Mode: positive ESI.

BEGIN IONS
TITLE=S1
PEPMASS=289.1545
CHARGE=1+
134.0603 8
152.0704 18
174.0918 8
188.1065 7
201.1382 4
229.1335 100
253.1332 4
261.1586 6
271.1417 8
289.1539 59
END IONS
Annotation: Likely formula C16H20N2O3 ([M+H]+, ion C16H21N2O3+). (p = 0.84). It comes off at 433 s.
Peak assignments: 289.1539 C16H21N2O3+ (precursor); 229.1335 C14H17N2O+ (loss of C2H4O2); 201.1382 C13H17N2+ (loss of C3H4O3); 188.1065 C12H14NO+; 174.0918 C11H12NO+; 152.0704 C8H10NO2+; 134.0603 C8H8NO+

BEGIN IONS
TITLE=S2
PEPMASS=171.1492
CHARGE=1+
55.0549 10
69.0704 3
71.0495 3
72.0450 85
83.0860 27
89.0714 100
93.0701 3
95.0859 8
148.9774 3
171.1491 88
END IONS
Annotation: Likely formula C9H18N2O ([M+H]+, ion C9H19N2O+). (p = 0.89). It comes off at 438 s.
Peak assignments: 171.1491 C9H19N2O+ (precursor); 95.0859 C7H11+ (loss of C2H8N2O); 89.0714 C3H9N2O+ (loss of C6H10); 83.0860 C6H11+ (loss of C3H8N2O); 72.0450 C3H6NO+ (loss of C6H13N); 55.0549 C4H7+
Chance of each structure for C9H18N2O [M+H]+: 3-Cyclohexyl-1,1-dimethylurea, CN(C)C(=O)NC1CCCCC1: 28%; not listed: 72%

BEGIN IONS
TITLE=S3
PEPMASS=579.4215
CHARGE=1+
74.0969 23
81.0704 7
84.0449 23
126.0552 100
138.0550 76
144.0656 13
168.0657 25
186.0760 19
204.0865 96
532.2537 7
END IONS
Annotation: Low-mass fragments fit 168.0657 C8H10NO3+, 144.0656 C6H10NO3+, 138.0550 C7H8NO2+, 126.0552 C6H8NO2+, 84.0449 C4H6NO+, 81.0704 C6H9+, 74.0969 C4H12N+. Formula: undetermined. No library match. It comes off at 431 s.

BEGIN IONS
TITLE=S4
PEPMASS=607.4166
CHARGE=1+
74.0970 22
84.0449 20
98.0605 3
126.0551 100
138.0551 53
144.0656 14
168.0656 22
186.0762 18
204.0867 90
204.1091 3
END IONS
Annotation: Low-mass fragments fit 168.0656 C8H10NO3+, 144.0656 C6H10NO3+, 138.0551 C7H8NO2+, 126.0551 C6H8NO2+, 84.0449 C4H6NO+, 74.0970 C4H12N+. Formula: undetermined. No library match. It comes off at 430 s.

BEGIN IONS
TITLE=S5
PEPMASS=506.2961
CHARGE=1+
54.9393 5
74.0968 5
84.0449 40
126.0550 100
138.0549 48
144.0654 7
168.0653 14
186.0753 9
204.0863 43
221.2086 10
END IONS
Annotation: Ion formula probably C24H44NO10+. Another ion of the same compound would help confirm this. (p = 0.64). It comes off at 437 s.
Peak assignments: 204.0863 C8H14NO5+; 168.0653 C8H10NO3+; 144.0654 C6H10NO3+; 138.0549 C7H8NO2+; 126.0550 C6H8NO2+; 84.0449 C4H6NO+; 74.0968 C4H12N+

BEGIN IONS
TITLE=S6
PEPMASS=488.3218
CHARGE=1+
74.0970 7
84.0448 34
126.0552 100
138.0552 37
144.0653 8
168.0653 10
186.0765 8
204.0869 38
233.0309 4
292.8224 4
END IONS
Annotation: Low-mass fragments fit 138.0552 C7H8NO2+, 126.0552 C6H8NO2+, 84.0448 C4H6NO+, 74.0970 C4H12N+. Formula: undetermined. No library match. It comes off at 436 s.

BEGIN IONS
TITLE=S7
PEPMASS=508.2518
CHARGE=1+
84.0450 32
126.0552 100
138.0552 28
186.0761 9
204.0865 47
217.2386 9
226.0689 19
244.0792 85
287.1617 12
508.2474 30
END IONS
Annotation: Ion formula probably C24H39NNaO9+. (p = 0.74). It comes off at 432 s.
Peak assignments: 508.2474 C24H39NNaO9+ (precursor); 287.1617 C16H24NaO3+; 244.0792 C8H15NNaO6+; 226.0689 C8H13NNaO5+; 204.0865 C8H14NO5+; 186.0761 C8H12NO4+; 138.0552 C7H8NO2+; 126.0552 C6H8NO2+; 84.0450 C4H6NO+

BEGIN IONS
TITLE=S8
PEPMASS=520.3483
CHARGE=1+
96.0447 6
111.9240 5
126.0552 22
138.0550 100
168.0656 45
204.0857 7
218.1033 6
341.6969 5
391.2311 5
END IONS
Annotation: Ion formula probably C26H50NO9+. (p = 0.51). It comes off at 439 s.
Peak assignments: 218.1033 C9H16NO5+; 168.0656 C8H10NO3+; 138.0550 C7H8NO2+; 126.0552 C6H8NO2+; 96.0447 C5H6NO+

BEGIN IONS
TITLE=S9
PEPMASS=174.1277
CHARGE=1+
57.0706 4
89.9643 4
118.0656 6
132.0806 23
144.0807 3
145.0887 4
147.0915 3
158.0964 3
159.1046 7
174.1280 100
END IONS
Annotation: [M+H]+ of C12H15N; best candidate, uncertain: 2,2,4-Trimethyl-1,2-dihydroquinoline, CC1=CC(C)(C)Nc2ccccc21. (p = 0.57). It comes off at 448 s.
Peak assignments: 174.1280 C12H16N+ (precursor); 159.1046 C11H13N+•; 158.0964 C11H12N+ (loss of CH4); 145.0887 C10H11N+•; 144.0807 C10H10N+ (loss of C2H6); 132.0806 C9H10N+ (loss of C3H6); 118.0656 C8H8N+ (loss of C4H8); 57.0706 C4H9+
Chance of each structure for C12H15N [M+H]+: 2,2,4-Trimethyl-1,2-dihydroquinoline, CC1=CC(C)(C)Nc2ccccc21: 57%; 3-tert-butyl-1H-indole, CC(C)(C)c1c[nH]c2ccccc12: 6%; 2-tert-butyl-3H-indole, CC(C)(C)C1=Nc2ccccc2C1: 4%; not listed: 33%

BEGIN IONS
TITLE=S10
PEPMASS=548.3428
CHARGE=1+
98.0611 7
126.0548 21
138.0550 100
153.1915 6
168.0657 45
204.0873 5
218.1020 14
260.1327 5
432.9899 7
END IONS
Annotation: Low-mass fragments fit 168.0657 C8H10NO3+, 138.0550 C7H8NO2+, 126.0548 C6H8NO2+. Formula: undetermined. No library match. It comes off at 445 s.

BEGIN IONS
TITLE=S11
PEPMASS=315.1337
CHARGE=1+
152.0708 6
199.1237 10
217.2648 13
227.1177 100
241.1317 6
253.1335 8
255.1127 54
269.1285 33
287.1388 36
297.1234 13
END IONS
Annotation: Tentatively C=CC1=C(C)C(=O)NC1=Cc1[nH]c(C=O)c(CCC(=O)O)c1C or a related isomer (C17H18N2O4, [M+H]+). (p = 0.51). It comes off at 443 s.
Peak assignments: 297.1234 C17H17N2O3+ (loss of H2O); 287.1388 C16H19N2O3+ (loss of CO); 269.1285 C16H17N2O2+ (loss of CH2O2); 255.1127 C15H15N2O2+ (loss of C2H4O2); 253.1335 C16H17N2O+ (loss of CH2O3); 227.1177 C14H15N2O+ (loss of C3H4O3); 199.1237 C13H15N2+; 152.0708 C8H10NO2+
Chance of each structure for C17H18N2O4 [M+H]+: C=CC1=C(C)C(=O)NC1=Cc1[nH]c(C=O)c(CCC(=O)O)c1C: 29%; C=CC1=C(C)C(=Cc2[nH]c(C=O)c(CCC(=O)O)c2C)NC1=O: 23%; not listed: 48%

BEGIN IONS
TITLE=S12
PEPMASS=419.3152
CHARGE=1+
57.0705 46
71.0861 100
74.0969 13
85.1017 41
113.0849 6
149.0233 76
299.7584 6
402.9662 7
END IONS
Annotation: Low-mass fragments fit 149.0233 C8H5O3+, 85.1017 C6H13+, 74.0969 C4H12N+, 71.0861 C5H11+. Formula: undetermined. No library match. It comes off at 444 s.

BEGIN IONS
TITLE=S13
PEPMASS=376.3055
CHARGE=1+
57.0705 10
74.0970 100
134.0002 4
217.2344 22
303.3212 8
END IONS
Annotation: Ion formula probably C20H42NO5+. This scan alone may not settle the call. (p = 0.88). It comes off at 445 s.
Peak assignments: 74.0970 C4H12N+; 57.0705 C4H9+

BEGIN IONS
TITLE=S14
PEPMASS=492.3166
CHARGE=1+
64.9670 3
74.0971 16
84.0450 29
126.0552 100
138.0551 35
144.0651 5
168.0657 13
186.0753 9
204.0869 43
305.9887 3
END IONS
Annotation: Low-mass fragments fit 168.0657 C8H10NO3+, 138.0551 C7H8NO2+, 126.0552 C6H8NO2+, 84.0450 C4H6NO+. Formula: undetermined. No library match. It comes off at 445 s.

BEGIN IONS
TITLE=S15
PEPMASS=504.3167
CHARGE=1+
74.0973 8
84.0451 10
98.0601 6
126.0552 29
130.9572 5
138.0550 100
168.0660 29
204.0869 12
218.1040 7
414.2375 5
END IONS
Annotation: Ion formula probably C25H46NO9+. Class: Organooxygen compounds. (p = 0.76). It comes off at 438 s.
Peak assignments: 204.0869 C8H14NO5+; 168.0660 C8H10NO3+; 138.0550 C7H8NO2+; 126.0552 C6H8NO2+; 98.0601 C5H8NO+; 84.0451 C4H6NO+; 74.0973 C4H12N+

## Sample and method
Organism or sample type: Calothrix sp. PCC 6303
MS platform: Q Exactive HF
Preparation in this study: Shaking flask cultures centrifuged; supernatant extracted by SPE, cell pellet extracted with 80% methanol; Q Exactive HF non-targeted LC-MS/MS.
Extract: solid phase extraction
Setting: shaking flask culture
Material: culture supernatant
Dataset: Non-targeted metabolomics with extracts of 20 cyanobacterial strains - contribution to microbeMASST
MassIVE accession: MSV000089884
